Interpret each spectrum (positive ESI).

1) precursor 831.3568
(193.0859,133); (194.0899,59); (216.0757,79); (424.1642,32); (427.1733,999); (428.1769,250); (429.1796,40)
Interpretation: C44H56NaO14+; most likely C22H28O7 as [2M+Na]+. No structure assigned. Another ion of the same compound would help confirm this. Confidence 0.90. Retention time: 6.1 min.
Peaks: 193.0859 = C11H13O3+

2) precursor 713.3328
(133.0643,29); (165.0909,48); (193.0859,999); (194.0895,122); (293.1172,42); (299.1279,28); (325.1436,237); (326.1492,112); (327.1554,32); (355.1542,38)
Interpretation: Tentative composition C42H49O10+. Confidence 0.76. Retention time: 6.2 min.
Peaks: 165.0909 = C10H13O2+; 193.0859 = C11H13O3+; 293.1172 = C19H17O3+; 325.1436 = C20H21O4+

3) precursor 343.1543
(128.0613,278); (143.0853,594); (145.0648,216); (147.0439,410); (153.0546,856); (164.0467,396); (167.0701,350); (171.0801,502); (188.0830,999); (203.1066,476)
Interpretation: Tentatively Obovatifol, CC=Cc1cc(OC)c2c(c1)C(C)C(c1cc(O)c(O)c(OC)c1)O2 or a related isomer (C20H22O5, [M+H]+). Confidence 0.51. Retention time: 6.4 min.
Peaks: 128.0613 = C10H8+•; 143.0853 = C11H11+; 145.0648 = C10H9O+; 147.0439 = C9H7O2+; 153.0546 = C8H9O3+; 164.0467 = C9H8O3+•; 167.0701 = C9H11O3+; 171.0801 = C12H11O+; 188.0830 = C12H12O2+•; 203.1066 = C13H15O2+

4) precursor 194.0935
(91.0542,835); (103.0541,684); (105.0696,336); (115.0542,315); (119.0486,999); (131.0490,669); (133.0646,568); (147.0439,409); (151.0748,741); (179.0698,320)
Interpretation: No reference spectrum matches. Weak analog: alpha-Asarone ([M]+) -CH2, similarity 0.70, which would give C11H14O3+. No confident formula. By mass alone: 115.0542 C9H7+, 105.0696 C8H9+, 103.0541 C8H7+, 91.0542 C7H7+. Retention time: 5.8 min.

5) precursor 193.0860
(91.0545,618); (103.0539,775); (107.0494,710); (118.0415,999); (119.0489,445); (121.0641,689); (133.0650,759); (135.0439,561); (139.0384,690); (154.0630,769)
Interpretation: C11H13O3+; most likely C11H12O3 as [M+H]+. No structure assigned. Confidence 0.82. Retention time: 5.7 min.
Peaks: 91.0545 = C7H7+; 103.0539 = C8H7+ (C3H6O3 lost); 107.0494 = C7H7O+ (C4H6O2 lost); 118.0415 = C8H6O+•; 119.0489 = C8H7O+ (C3H6O2 lost); 121.0641 = C8H9O+ (C3H4O2 lost); 133.0650 = C9H9O+ (C2H4O2 lost); 135.0439 = C8H7O2+ (C3H6O lost); 139.0384 = C7H7O3+ (C4H6 lost); 154.0630 = C8H10O3+•
Possible structures for C11H12O3 [M+H]+ (probability): 2,6-dimethoxy-4-prop-2-ynylphenol, C#CCc1cc(OC)c(O)c(OC)c1, p=0.45; 1,3-dimethoxy-2-prop-2-ynoxybenzene, C#CCOc1c(OC)cccc1OC, p=0.07; other, p=0.48

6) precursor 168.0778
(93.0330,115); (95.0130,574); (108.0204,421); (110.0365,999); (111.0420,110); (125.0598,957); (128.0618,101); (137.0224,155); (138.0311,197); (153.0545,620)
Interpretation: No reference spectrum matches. No confident formula. By mass alone: 153.0545 C8H9O3+, 125.0598 C7H9O2+, 95.0130 C5H3O2+. Retention time: 5.8 min.

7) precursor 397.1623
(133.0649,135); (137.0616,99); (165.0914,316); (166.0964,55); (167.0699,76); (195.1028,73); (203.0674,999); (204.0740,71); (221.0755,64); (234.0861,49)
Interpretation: C21H26NaO6+; most likely C21H26O6 as [M+Na]+. No structure assigned. Confidence 0.81. Retention time: 5.6 min.
Peaks: 133.0649 = C9H9O+; 165.0914 = C10H13O2+; 167.0699 = C9H11O3+; 203.0674 = C10H12NaO3+
Possible structures for C21H26O6 [M+Na]+ (probability): Hexahydrocurcumin, COc1cc(CCC(=O)CC(O)CCc2ccc(O)c(OC)c2)ccc1O, p=0.13; other, p=0.87

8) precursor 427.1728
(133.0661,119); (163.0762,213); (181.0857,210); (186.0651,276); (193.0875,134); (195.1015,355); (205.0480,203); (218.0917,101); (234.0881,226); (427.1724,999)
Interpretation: Tentative composition C22H28NaO7+. Confidence 0.60. Retention time: 5.5 min.
Peaks: 181.0857 = C10H13O3+; 186.0651 = C10H11NaO2+•; 195.1015 = C11H15O3+; 218.0917 = C11H15NaO3+•; 234.0881 = C13H14O4+•; 427.1724 = precursor
Possible structures for C22H28O7 [M+Na]+ (probability): dihydroclusin, COc1cc(CC(CO)C(CO)Cc2ccc3c(c2)OCO3)cc(OC)c1OC, p=0.08; CC=Cc1ccc(OC(CO)C(O)c2cc(OC)c(OC)c(OC)c2)c(OC)c1 (in silico), p=0.03; other, p=0.89

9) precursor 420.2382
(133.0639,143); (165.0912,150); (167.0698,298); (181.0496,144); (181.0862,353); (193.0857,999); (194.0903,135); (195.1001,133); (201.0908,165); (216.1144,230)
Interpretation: Tentatively C=CCc1cc(OC)c(OC(C)C(OCC)c2ccc(O)c(OC)c2)c(OC)c1 or a related isomer (C23H30O6, [M+NH4]+). Confidence 0.50. Retention time: 6.2 min.
Peaks: 133.0639 = C9H9O+; 165.0912 = C10H13O2+; 167.0698 = C9H11O3+; 181.0496 = C9H9O4+; 181.0862 = C10H13O3+; 193.0857 = C11H13O3+; 201.0908 = C13H13O2+; 216.1144 = C14H16O2+•
Possible structures for C23H30O6 [M+NH4]+ (probability): C=CCc1cc(OC)c(OC(C)C(OCC)c2ccc(O)c(OC)c2)c(OC)c1, p=0.10; other, p=0.90

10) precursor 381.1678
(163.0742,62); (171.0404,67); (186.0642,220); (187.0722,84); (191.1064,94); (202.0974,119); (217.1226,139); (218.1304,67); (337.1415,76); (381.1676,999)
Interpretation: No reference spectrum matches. No confident formula. Retention time: 6.4 min.

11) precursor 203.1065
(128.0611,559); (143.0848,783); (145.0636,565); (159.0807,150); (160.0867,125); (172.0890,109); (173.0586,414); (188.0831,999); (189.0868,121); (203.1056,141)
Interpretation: Ion formula C13H15O2+; adduct and structure open. This scan alone may not settle the call. Confidence 0.98. Retention time: 6.3 min.
Peaks: 128.0611 = C10H8+•; 143.0848 = C11H11+ (C2H4O2 lost); 159.0807 = C11H11O+ (C2H4O lost); 172.0890 = C12H12O+•; 173.0586 = C11H9O2+ (C2H6 lost); 188.0831 = C12H12O2+•; 203.1056 = precursor
Possible structures for C13H14O2 [M+H]+ (probability): C=CCc1cc(OC)c2oc(C)cc2c1 (in silico), p=0.11; 7-methoxy-2-methyl-3-prop-2-enyl-1-benzofuran, C=CCc1c(C)oc2c(OC)cccc12, p=0.03; other, p=0.86

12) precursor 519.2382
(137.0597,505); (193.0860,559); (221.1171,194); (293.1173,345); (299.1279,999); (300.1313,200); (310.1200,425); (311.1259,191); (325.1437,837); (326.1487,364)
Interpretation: Tentative composition C31H35O7+. Confidence 0.69. Retention time: 6.2 min.
Peaks: 137.0597 = C8H9O2+; 193.0860 = C11H13O3+; 221.1171 = C13H17O3+; 293.1173 = C19H17O3+; 299.1279 = C18H19O4+; 310.1200 = C19H18O4+•; 325.1437 = C20H21O4+

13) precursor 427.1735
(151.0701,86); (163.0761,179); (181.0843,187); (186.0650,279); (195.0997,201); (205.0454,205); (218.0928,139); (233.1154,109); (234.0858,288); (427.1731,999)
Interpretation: Tentative composition C22H28NaO7+. Confidence 0.60. Retention time: 5.5 min.
Peaks: 163.0761 = C10H11O2+; 181.0843 = C8H14NaO3+; 186.0650 = C10H11NaO2+•; 195.0997 = C9H16NaO3+; 218.0928 = C13H14O3+•; 233.1154 = C12H18NaO3+; 234.0858 = C11H15NaO4+•; 427.1731 = precursor
Possible structures for C22H28O7 [M+Na]+ (probability): dihydroclusin, COc1cc(CC(CO)C(CO)Cc2ccc3c(c2)OCO3)cc(OC)c1OC, p=0.08; CC=Cc1ccc(OC(CO)C(O)c2cc(OC)c(OC)c(OC)c2)c(OC)c1 (in silico), p=0.03; other, p=0.89

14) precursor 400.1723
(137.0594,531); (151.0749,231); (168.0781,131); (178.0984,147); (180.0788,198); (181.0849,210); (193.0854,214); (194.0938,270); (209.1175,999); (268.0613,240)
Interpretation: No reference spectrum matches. No confident formula. Retention time: 5.9 min.

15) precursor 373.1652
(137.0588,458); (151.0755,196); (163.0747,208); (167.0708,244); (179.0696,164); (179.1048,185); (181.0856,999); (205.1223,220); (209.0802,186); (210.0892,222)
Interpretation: C21H25O6+; most likely C21H24O6 as [M+H]+. No structure assigned. Confidence 0.82. Retention time: 5.9 min.
Peaks: 137.0588 = C8H9O2+; 151.0755 = C9H11O2+; 163.0747 = C10H11O2+; 167.0708 = C9H11O3+; 179.0696 = C10H11O3+; 181.0856 = C10H13O3+; 205.1223 = C13H17O2+; 209.0802 = C11H13O4+; 210.0892 = C11H14O4+•

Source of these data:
Source given for the study: food metagenome
MS platform: maXis
Method: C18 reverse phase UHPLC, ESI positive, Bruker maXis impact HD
Setting: solid material, frozen
Material: Nutmeg_dried
Food category: food_source_plant
Extract: ethanol-water (19:1)
Title: GFOP - Food - Beverage - Data set 1
Keywords: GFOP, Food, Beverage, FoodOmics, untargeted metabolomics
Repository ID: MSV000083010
